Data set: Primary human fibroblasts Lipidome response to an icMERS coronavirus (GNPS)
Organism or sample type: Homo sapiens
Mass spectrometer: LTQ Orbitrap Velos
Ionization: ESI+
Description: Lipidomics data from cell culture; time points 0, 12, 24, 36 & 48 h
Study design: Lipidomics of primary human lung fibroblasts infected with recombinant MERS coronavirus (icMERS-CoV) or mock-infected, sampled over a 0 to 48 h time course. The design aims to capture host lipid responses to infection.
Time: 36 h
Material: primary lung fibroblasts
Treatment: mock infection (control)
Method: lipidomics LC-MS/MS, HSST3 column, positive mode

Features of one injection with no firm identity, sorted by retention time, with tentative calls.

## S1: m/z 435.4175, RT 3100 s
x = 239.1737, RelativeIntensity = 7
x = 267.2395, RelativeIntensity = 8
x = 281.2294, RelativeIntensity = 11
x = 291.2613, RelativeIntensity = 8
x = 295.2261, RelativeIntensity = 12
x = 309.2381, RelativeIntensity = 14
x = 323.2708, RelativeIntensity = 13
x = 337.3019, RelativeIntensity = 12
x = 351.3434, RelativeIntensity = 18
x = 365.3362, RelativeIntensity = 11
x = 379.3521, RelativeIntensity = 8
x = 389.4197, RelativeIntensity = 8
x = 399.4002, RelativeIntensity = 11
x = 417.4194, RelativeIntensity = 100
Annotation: Ion formula C29H55O2+; adduct and structure open. A better scan would help confirm this. Some main peaks are unassigned, so the spectrum may be mixed.

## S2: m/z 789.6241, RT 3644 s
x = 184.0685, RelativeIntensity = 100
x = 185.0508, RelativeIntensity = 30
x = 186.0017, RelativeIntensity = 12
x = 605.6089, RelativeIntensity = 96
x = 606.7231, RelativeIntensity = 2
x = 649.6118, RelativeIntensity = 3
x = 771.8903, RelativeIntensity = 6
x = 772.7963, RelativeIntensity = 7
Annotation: Tentative composition C47H86N2O5P+.

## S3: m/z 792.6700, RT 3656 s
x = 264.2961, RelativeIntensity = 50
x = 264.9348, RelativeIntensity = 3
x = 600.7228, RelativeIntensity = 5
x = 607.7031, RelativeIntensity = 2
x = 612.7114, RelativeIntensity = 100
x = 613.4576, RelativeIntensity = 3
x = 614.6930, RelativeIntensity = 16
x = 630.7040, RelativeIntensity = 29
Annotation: Ion formula C48H90NO7+; adduct and structure open. A better scan would help confirm this. Some main peaks are unassigned, so the spectrum may be mixed.

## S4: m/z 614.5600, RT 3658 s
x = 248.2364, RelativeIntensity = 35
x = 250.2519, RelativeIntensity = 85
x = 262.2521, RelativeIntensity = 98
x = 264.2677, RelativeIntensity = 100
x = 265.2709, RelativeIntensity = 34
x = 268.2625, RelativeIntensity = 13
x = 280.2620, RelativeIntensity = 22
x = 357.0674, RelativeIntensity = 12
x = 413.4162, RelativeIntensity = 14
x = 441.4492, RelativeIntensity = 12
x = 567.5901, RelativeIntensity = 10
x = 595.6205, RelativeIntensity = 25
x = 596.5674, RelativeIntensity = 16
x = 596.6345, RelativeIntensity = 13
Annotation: No formula scored well. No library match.

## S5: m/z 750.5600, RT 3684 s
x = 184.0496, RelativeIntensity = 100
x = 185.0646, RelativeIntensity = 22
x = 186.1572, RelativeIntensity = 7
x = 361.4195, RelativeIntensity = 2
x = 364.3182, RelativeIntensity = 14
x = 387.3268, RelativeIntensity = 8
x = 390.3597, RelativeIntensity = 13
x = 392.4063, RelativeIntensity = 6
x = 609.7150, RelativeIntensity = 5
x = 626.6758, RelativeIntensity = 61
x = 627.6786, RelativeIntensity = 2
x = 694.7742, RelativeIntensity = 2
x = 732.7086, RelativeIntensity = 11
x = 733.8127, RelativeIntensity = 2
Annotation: Tentative composition C40H81NO9P+.
Assigned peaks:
- 387.3268 C26H43O2+
- 364.3182 C23H42NO2+

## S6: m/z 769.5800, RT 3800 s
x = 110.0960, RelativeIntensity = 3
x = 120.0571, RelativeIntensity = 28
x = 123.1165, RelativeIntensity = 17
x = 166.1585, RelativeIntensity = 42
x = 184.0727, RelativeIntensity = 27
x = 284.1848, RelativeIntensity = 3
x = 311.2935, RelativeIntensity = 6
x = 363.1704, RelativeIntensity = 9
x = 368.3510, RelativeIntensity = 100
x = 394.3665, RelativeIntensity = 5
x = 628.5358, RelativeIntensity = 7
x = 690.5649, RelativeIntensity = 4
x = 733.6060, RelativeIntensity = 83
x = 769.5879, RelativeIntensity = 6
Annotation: Neutral losses: HCl to 733.6060. Fragments with one fitting formula: 166.1585 C11H20N+, 123.1165 C9H15+. No formula scored well. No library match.

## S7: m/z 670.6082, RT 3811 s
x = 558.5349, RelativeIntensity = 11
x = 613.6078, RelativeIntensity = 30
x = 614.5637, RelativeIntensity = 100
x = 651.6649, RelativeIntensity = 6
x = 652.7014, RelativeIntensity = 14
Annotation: Tentative composition C42H81NNaO3+. Another ion of the same compound would help confirm this.

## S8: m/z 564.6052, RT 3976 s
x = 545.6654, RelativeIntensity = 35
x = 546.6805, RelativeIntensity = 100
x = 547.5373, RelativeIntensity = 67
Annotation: Tentative composition C38H78NO+.
